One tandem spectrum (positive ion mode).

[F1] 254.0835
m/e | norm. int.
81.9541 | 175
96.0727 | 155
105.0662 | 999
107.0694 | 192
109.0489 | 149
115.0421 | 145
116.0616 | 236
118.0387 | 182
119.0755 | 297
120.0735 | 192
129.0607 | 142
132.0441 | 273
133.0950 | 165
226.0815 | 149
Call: Small ions: 133.0950 C5H13N2O2+, 107.0694 C4H11O3+. It comes off at 9.3 min.

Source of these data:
Sample origin: Streptomyces fradiae
Acquired on: micrOTOF-Q II
Preparation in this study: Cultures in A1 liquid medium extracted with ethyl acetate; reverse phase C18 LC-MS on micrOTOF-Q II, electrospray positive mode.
Material: bacterial culture extract
Medium: A1 liquid medium
Extract: ethyl acetate
Insecticidal activity class: A
Method: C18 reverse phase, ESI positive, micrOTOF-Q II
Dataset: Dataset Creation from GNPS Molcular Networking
Tags: Marine, Bacteria
